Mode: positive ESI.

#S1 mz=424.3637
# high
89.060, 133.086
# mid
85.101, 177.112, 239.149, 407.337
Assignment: Likely Laureth-5, CCCCCCCCCCCCOCCOCCOCCOCCOCCO or a close isomer (C22H46O6, [M+NH4]+). Class: Organooxygen compounds. (p = 0.82). tR 5.5 min.
Fragment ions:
- 85.101: C6H13+
- 239.149: C10H23O6+
- 407.337: C22H47O6+ (loss of NH3)
Possible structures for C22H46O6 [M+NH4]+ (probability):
- Laureth-5, CCCCCCCCCCCCOCCOCCOCCOCCOCCO: 82%
- other: 18%

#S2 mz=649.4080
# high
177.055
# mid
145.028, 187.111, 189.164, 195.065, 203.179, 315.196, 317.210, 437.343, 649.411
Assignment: [M+H]+ of C40H56O7; a weak lead is Eucalyptolic acid, COc1cc(C=CC(=O)OC2C(O)CC3(C)C(CCC4(C)C3CC=C3C5CC(C)(C)CCC5(C(=O)O)CCC34C)C2(C)C)ccc1O or something close to it. Class: Prenol lipids. (p = 0.52). tR 5.5 min.
Fragment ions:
- 145.028: C9H5O2+
- 177.055: C10H9O3+
- 187.111: C13H15O+
- 189.164: C14H21+
- 195.065: C10H11O4+
- 203.179: C15H23+
- 315.196: C20H27O3+
- 317.210: C20H29O3+
- 437.343: C30H45O2+
- 649.411: C40H57O7+ (precursor)

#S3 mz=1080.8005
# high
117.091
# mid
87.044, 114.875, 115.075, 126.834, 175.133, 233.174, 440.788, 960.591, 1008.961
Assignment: Likely formula C54H110O19 ([M+NH4]+, ion C54H114NO19+). Class: Organooxygen compounds. (p = 0.81). tR 5.5 min.
Fragment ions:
- 87.044: C4H7O2+
- 115.075: C6H11O2+
- 117.091: C6H13O2+
- 175.133: C9H19O3+
- 233.174: C12H25O4+
Possible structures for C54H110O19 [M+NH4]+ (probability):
- CC(O)COC(C)COC(C)COC(C)COC(C)COC(C)COC(C)COC(C)COC(C)COC(C)COC(C)COC(C)COC(C)COC(C)COC(C)COC(C)COC(C)COC(C)CO: 45%
- other: 55%

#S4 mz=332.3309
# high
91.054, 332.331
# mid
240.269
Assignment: [M]+ of C23H42N; a weak lead is Benzyl-dimethyl-tetradecylammonium, CCCCCCCCCCCCCC[N+](C)(C)Cc1ccccc1 or something close to it. (p = 0.66). tR 5.5 min.
Fragment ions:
- 91.054: C7H7+
- 240.269: C16H34N+ (loss of C7H8)
- 332.331: C23H42N+ (precursor)
Possible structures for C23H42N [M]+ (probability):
- Benzyl-dimethyl-tetradecylammonium, CCCCCCCCCCCCCC[N+](C)(C)Cc1ccccc1: 66%
- other: 34%

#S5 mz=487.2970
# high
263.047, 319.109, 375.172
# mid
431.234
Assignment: [M+H]+ of C29H43O4P; best candidate, uncertain: CC(C)(C)c1cc2c(c(C(C)(C)C)c1)OP(=O)(O)Oc1c(cc(C(C)(C)C)cc1C(C)(C)C)C2. Class: Organic phosphoric acids and derivatives. (p = 0.54). tR 5.6 min.
Fragment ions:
- 263.047: C13H12O4P+
- 319.109: C17H20O4P+
- 375.172: C21H28O4P+
- 431.234: C25H36O4P+ (loss of C4H8)
Possible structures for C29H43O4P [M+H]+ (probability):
- CC(C)(C)c1cc2c(c(C(C)(C)C)c1)OP(=O)(O)Oc1c(cc(C(C)(C)C)cc1C(C)(C)C)C2: 54%
- CC(C)(C)c1ccc2c(C(C)(C)C)c1Cc1c(C(C)(C)C)ccc(c1C(C)(C)C)OP(=O)(O)O2: 4%
- COP1(=O)Oc2c(cc(C(C)(C)C)cc2C(C)(C)C)-c2cc(C(C)(C)C)cc(C(C)(C)C)c2O1: 4%
- CC(C)(C)c1cc2c(c(C(C)(C)C)c1)Cc1c(cc(C(C)(C)C)cc1C(C)(C)C)OP(=O)(O)O2: 4%
- other: 34%

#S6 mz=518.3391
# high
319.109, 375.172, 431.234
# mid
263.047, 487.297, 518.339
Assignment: Losses from the precursor: CH5N to 487.297. Candidate ion formulas, none certain: C30H49NO4P+ (score 0.32, explains 100%). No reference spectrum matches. tR 5.6 min.

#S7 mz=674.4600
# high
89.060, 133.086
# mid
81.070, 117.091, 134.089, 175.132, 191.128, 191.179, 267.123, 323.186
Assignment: [M+NH4]+ of C39H60O8; best candidate, uncertain: CC(C)(C)c1cc(CCC(=O)OCC(CO)(CO)COC(=O)CCc2cc(C(C)(C)C)c(O)c(C(C)(C)C)c2)cc(C(C)(C)C)c1O. This scan alone may not settle the call. (p = 0.68). tR 5.6 min.
Fragment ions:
- 81.070: C6H9+
- 117.091: C6H13O2+
- 175.132: C9H19O3+
- 191.128: C9H19O4+
- 191.179: C14H23+
- 267.123: C14H19O5+
- 323.186: C18H27O5+
Possible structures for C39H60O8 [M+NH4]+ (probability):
- CC(C)(C)c1cc(CCC(=O)OCC(CO)(CO)COC(=O)CCc2cc(C(C)(C)C)c(O)c(C(C)(C)C)c2)cc(C(C)(C)C)c1O: 68%
- other: 32%

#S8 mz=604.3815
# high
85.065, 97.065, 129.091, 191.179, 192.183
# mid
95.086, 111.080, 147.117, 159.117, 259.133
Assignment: [M+NH4]+ of C34H50O8; best candidate, uncertain: Tetronomycin, C=C1OC(=O)C(C(=O)C(C)C2C(C)CCCC2C=C(CO)C2OC(C=CCC3CCC(C(C)OC)O3)CCC2C)=C1O. (p = 0.62). tR 5.6 min.
Fragment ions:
- 85.065: C5H9O+
- 95.086: C7H11+
- 97.065: C6H9O+
- 111.080: C7H11O+
- 129.091: C7H13O2+
- 147.117: C11H15+
- 159.117: C12H15+
- 191.179: C14H23+
- 259.133: C16H19O3+
Possible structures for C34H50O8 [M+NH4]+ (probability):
- Tetronomycin, C=C1OC(=O)C(C(=O)C(C)C2C(C)CCCC2C=C(CO)C2OC(C=CCC3CCC(C(C)OC)O3)CCC2C)=C1O: 62%
- other: 38%

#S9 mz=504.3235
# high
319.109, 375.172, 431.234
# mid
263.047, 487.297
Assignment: [M+NH4]+ of C29H43O4P; best candidate, uncertain: CC(C)(C)c1cc2c(c(C(C)(C)C)c1)OP(=O)(O)Oc1c(cc(C(C)(C)C)cc1C(C)(C)C)C2. (p = 0.63). tR 5.6 min.
Fragment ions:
- 263.047: C13H12O4P+
- 319.109: C17H20O4P+
- 375.172: C21H28O4P+
- 431.234: C25H36O4P+ (loss of C4H11N)
- 487.297: C29H44O4P+ (loss of NH3)
Possible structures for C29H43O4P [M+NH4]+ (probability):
- CC(C)(C)c1cc2c(c(C(C)(C)C)c1)OP(=O)(O)Oc1c(cc(C(C)(C)C)cc1C(C)(C)C)C2: 63%
- other: 37%

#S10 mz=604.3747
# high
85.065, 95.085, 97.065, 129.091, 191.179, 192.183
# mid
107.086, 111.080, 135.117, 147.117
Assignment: Fragments with one fitting formula: 147.117 C11H15+, 135.117 C10H15+, 107.086 C8H11+, 95.085 C7H11+. Formula: undetermined. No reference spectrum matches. tR 5.6 min.

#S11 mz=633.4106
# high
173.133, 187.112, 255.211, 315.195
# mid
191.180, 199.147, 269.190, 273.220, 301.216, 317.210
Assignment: Tentative composition C40H57O6+. (p = 0.81). tR 5.7 min.
Fragment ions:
- 173.133: C13H17+
- 187.112: C13H15O+
- 191.180: C14H23+
- 199.147: C15H19+
- 255.211: C19H27+
- 269.190: C19H25O+
- 273.220: C19H29O+
- 301.216: C20H29O2+
- 315.195: C20H27O3+
- 317.210: C20H29O3+

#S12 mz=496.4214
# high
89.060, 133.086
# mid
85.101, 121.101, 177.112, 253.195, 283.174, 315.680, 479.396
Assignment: Likely formula C26H54O7 ([M+NH4]+, ion C26H58NO7+). Class: Organooxygen compounds. This scan alone may not settle the call. (p = 0.84). tR 5.7 min.
Fragment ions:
- 85.101: C6H13+
- 121.101: C9H13+
- 253.195: C19H25+
- 283.174: C12H27O7+
- 479.396: C26H55O7+ (loss of NH3)
Possible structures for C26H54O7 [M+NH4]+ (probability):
- 3,6,9,12,15,18-Hexaoxadotriacontan-1-ol, CCCCCCCCCCCCCCOCCOCCOCCOCCOCCOCCO: 46%
- other: 54%

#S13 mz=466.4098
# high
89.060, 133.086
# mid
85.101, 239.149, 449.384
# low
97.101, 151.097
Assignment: [M+NH4]+ of C25H52O6; a weak lead is CCCCCCCCCCCCCCCOCCOCCOCCOCCOCCO or something close to it. Class: Organooxygen compounds. (p = 0.53). tR 5.8 min.
Fragment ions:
- 85.101: C6H13+
- 97.101: C7H13+
- 151.097: C6H15O4+
- 239.149: C10H23O6+
- 449.384: C25H53O6+ (loss of NH3)
Possible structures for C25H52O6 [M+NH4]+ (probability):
- CCCCCCCCCCCCCCCOCCOCCOCCOCCOCCO: 53%
- other: 47%

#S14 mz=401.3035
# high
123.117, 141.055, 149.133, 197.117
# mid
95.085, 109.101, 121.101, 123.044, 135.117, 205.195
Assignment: Likely formula C26H40O3 ([M+H]+, ion C26H41O3+). Class: Prenol lipids. (p = 0.85). tR 5.8 min.
Fragment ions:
- 95.085: C7H11+
- 109.101: C8H13+
- 121.101: C9H13+
- 123.044: C7H7O2+
- 123.117: C9H15+
- 135.117: C10H15+
- 141.055: C7H9O3+
- 149.133: C11H17+
- 197.117: C11H17O3+
- 205.195: C15H25+

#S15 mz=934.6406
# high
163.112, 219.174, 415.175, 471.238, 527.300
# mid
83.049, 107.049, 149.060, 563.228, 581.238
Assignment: [M+NH4]+ of C56H84O10, probably CC(C)(C)c1cc(CCC(=O)OCC(CO)(COC(=O)CCc2cc(C(C)(C)C)c(O)c(C(C)(C)C)c2)COC(=O)CCc2cc(C(C)(C)C)c(O)c(C(C)(C)C)c2)cc(C(C)(C)C)c1O. (p = 0.75). tR 6.0 min.
Fragment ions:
- 83.049: C5H7O+
- 107.049: C7H7O+ hydroxybenzyl
- 149.060: C9H9O2+
- 163.112: C11H15O+
- 219.174: C15H23O+ (*Cc1cc(C(C)(C)C)c(O)c(C(C)(C)C)c1)
- 415.175: C23H27O7+
- 471.238: C27H35O7+
- 527.300: C31H43O7+
- 581.238: C32H37O10+
Possible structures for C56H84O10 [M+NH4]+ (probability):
- CC(C)(C)c1cc(CCC(=O)OCC(CO)(COC(=O)CCc2cc(C(C)(C)C)c(O)c(C(C)(C)C)c2)COC(=O)CCc2cc(C(C)(C)C)c(O)c(C(C)(C)C)c2)cc(C(C)(C)C)c1O: 75%
- other: 25%

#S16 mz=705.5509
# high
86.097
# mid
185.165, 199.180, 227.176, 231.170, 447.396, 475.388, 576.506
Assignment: Tentative composition C40H73N4O6+. Another ion of the same compound would help confirm this. (p = 0.72). tR 6.0 min.
Fragment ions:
- 86.097: C5H12N+
- 185.165: C10H21N2O+
- 199.180: C11H23N2O+
- 227.176: C12H23N2O2+
- 231.170: C11H23N2O3+
- 447.396: C28H51N2O2+
- 475.388: C29H51N2O3+

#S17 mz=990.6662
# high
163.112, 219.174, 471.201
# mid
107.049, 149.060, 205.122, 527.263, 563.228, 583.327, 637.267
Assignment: Fragments with one fitting formula: 163.112 C11H15O+, 107.049 C7H7O+. Formula: undetermined. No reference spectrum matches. tR 6.1 min.

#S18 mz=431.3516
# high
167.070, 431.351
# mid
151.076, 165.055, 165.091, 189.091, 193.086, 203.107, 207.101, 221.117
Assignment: Likely formula C28H46O3 ([M+H]+, ion C28H47O3+). (p = 0.75). tR 6.5 min.
Fragment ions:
- 151.076: C9H11O2+
- 165.055: C9H9O3+
- 165.091: C10H13O2+
- 167.070: C9H11O3+
- 189.091: C12H13O2+
- 193.086: C11H13O3+
- 203.107: C13H15O2+
- 207.101: C12H15O3+
- 221.117: C13H17O3+
- 431.351: C28H47O3+ (precursor)
Possible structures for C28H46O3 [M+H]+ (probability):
- CC(=CCC1=C(O)C(C)=C(C)C(=O)C1=O)CCCC(C)CCCC(C)CCCC(C)C: 25%
- CC1=C(C)C2=C(CCC(C)(CCCC(C)CCCC(C)CCCC(C)C)O2)C(=O)C1=O: 19%
- 2-hexadecyl-2,7,8-trimethyl-3,4-dihydrochromene-5,6-dione, CCCCCCCCCCCCCCCCC1(C)CCC2=C(O1)C(C)=C(C)C(=O)C2=O: 3%
- other: 53%

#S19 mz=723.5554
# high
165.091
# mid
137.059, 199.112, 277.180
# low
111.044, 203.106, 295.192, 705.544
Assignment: Candidate ion formulas, none certain: C46H75O6+ (score 0.78, explains 83%); C41H75N2O8+ (score 0.14, explains 86%). Top candidate: [M+H]+ of C46H74O6. Assuming C46H75O6+: fragments: 705.544 C46H73O5+, 295.192 C17H27O4+, 277.180 C17H25O3+, 203.106 C13H15O2+, 199.112 C14H15O+, 165.091 C10H13O2+, 137.059 C8H9O2+, 111.044 C6H7O2+. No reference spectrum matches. tR 6.6 min.

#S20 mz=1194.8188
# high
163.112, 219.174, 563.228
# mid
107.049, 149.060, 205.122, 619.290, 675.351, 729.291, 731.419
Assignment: [M+NH4]+ of C73H108O12, probably Antioxidant 1010, CC(C)(C)c1cc(CCC(=O)OCC(COC(=O)CCc2cc(C(C)(C)C)c(O)c(C(C)(C)C)c2)(COC(=O)CCc2cc(C(C)(C)C)c(O)c(C(C)(C)C)c2)COC(=O)CCc2cc(C(C)(C)C)c(O)c(C(C)(C)C)c2)cc(C(C)(C)C)c1O. (p = 0.85). tR 6.6 min.
Fragment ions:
- 107.049: C7H7O+ hydroxybenzyl
- 149.060: C9H9O2+
- 163.112: C11H15O+
- 205.122: C13H17O2+
- 219.174: C15H23O+ (*Cc1cc(C(C)(C)C)c(O)c(C(C)(C)C)c1)
- 675.351: C40H51O9+
- 729.291: C41H45O12+
Possible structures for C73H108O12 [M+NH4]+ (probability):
- Antioxidant 1010, CC(C)(C)c1cc(CCC(=O)OCC(COC(=O)CCc2cc(C(C)(C)C)c(O)c(C(C)(C)C)c2)(COC(=O)CCc2cc(C(C)(C)C)c(O)c(C(C)(C)C)c2)COC(=O)CCc2cc(C(C)(C)C)c(O)c(C(C)(C)C)c2)cc(C(C)(C)C)c1O: 85%
- other: 15%

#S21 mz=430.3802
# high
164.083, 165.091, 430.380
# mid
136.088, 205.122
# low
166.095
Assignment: Candidate ion formulas, none certain: C25H53NO2P+ (score 0.10, explains 90%). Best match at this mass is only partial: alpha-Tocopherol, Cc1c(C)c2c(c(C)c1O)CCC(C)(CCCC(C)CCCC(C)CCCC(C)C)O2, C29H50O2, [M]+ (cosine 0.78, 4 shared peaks). tR 6.9 min.

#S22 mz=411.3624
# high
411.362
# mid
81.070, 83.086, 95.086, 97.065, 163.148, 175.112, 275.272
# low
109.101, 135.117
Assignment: Likely formula C29H46O ([M+H]+, ion C29H47O+). (p = 0.80). tR 7.2 min.
Fragment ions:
- 81.070: C6H9+
- 83.086: C6H11+
- 95.086: C7H11+
- 97.065: C6H9O+
- 109.101: C8H13+
- 135.117: C10H15+
- 163.148: C12H19+
- 175.112: C12H15O+
- 275.272: C20H35+
- 411.362: C29H47O+ (precursor)
Possible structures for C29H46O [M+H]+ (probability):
- Stigmasta-4,6-dien-3-one, CCC(CCC(C)C1CCC2C3C=CC4=CC(=O)CCC4(C)C3CCC12C)C(C)C: 40%
- Stigmasta-3,5-dien-7-one, CCC(CCC(C)C1CCC2C3C(=O)C=C4C=CCCC4(C)C3CCC12C)C(C)C: 6%
- CCC(CCC(C)C1CCC2C3CC(=O)C4=CC=CCC4(C)C3CCC12C)C(C)C: 4%
- other: 50%

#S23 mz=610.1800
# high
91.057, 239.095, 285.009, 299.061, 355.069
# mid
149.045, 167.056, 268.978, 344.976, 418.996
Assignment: Likely siloxane background ion. (p = 0.95). tR 7.3 min.

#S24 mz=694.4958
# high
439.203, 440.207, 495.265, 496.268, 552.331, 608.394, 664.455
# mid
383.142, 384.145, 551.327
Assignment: Candidate ion formulas, none certain: C36H74NO7P2+ (score 0.10, explains 92%). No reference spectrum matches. tR 7.5 min.

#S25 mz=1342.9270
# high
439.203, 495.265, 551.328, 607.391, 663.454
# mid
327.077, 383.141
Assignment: [2M+NH4]+ of C42H63O4P; best candidate, uncertain: Tris(2,4-di-tert-butylphenyl)phosphate, CC(C)(C)c1ccc(OP(=O)(Oc2ccc(C(C)(C)C)cc2C(C)(C)C)Oc2ccc(C(C)(C)C)cc2C(C)(C)C)c(C(C)(C)C)c1. Another ion of the same compound would help confirm this. (p = 0.63). tR 7.5 min.
Fragment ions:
- 383.141: C22H24O4P+

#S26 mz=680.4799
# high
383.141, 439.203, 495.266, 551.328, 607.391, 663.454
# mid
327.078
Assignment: [M+NH4]+ of C42H63O4P, probably Tris(2,4-di-tert-butylphenyl)phosphate, CC(C)(C)c1ccc(OP(=O)(Oc2ccc(C(C)(C)C)cc2C(C)(C)C)Oc2ccc(C(C)(C)C)cc2C(C)(C)C)c(C(C)(C)C)c1. Class: Organic phosphoric acids and derivatives. (p = 0.84). tR 7.6 min.
Fragment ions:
- 327.078: C18H16O4P+
- 383.141: C22H24O4P+
- 439.203: C26H32O4P+
- 495.266: C30H40O4P+
- 551.328: C34H48O4P+
- 607.391: C38H56O4P+ (loss of C4H11N)
- 663.454: C42H64O4P+ (loss of NH3)
Possible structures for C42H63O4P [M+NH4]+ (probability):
- Tris(2,4-di-tert-butylphenyl)phosphate, CC(C)(C)c1ccc(OP(=O)(Oc2ccc(C(C)(C)C)cc2C(C)(C)C)Oc2ccc(C(C)(C)C)cc2C(C)(C)C)c(C(C)(C)C)c1: 84%
- other: 16%

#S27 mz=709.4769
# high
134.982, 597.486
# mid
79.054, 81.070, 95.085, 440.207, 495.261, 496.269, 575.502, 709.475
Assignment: Likely formula C38H71O8P ([M+Na]+, ion C38H71NaO8P+). Class: Glycerophospholipids. (p = 0.97). tR 7.7 min.
Fragment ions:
- 79.054: C6H7+
- 81.070: C6H9+
- 95.085: C7H11+
- 134.982: CH5NaO4P+
- 709.475: C38H71NaO8P+ (precursor)
Possible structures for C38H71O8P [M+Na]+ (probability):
- CCCCCC=CCC=CCCCCCCCC(=O)OC(COC(=O)CCCCCCCCCCCCCCC)COP(=O)(O)OC: 30%
- CCCCCC=CCC=CCCCCCCCC(=O)OCC(COP(=O)(O)OC)OC(=O)CCCCCCCCCCCCCCC (in silico): 5%
- CCCCCCC=CCC=CCCCCCCCC(=O)OC(COC(=O)CCCCCCCCCCCCCC)COP(=O)(O)OC: 4%
- CCCCCC=CCC=CCCCCCCCCCC(=O)OC(COC(=O)CCCCCCCCCCCCC)COP(=O)(O)OC: 3%
- other: 58%

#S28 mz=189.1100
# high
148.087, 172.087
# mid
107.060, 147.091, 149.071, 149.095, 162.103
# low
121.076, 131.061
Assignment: Fragments with one fitting formula: 107.060 C6H7N2+. Formula: undetermined. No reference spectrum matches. tR 7.7 min.

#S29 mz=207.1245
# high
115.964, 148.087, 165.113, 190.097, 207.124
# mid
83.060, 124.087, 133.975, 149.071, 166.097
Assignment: Ion formula C10H15N4O+; adduct and structure open. (p = 1.00). tR 7.7 min.
Fragment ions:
- 83.060: C4H7N2+
- 124.087: C6H10N3+ (loss of C4H5NO)
- 148.087: C8H10N3+ (loss of C2H5NO)
- 149.071: C8H9N2O+ (loss of C2H6N2)
- 165.113: C8H13N4+ (loss of C2H2O)
- 166.097: C8H12N3O+ (loss of C2H3N)
- 190.097: C10H12N3O+ (loss of NH3)
- 207.124: C10H15N4O+ (precursor)

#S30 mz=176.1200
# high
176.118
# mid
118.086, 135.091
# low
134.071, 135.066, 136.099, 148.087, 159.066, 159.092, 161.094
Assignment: Tentative composition C10H14N3+. tR 7.7 min.

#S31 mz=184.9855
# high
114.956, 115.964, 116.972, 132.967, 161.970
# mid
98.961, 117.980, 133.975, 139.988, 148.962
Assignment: Likely inorganic or metal-containing ion. (p = 0.80). tR 7.7 min.

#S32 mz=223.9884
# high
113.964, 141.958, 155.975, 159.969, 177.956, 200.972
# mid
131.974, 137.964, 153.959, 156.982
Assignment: Likely inorganic or metal-containing ion. (p = 0.80). tR 7.7 min.

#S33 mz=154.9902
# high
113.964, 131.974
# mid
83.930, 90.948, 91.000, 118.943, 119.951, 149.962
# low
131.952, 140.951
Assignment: Likely inorganic or metal-containing ion. (p = 0.80). tR 7.7 min.

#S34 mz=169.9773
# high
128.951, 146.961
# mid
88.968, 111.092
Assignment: Likely inorganic or metal-containing ion. (p = 0.80). tR 7.7 min.

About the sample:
Organism or sample type: Cucumis melo
MS platform: q-exactive
Time: 45 days plant
Material: root
Treatment: untreated seeds (control)
Project: Bacterized plants 2 - control and 3610
Tags: Bacillus, melon
Accession: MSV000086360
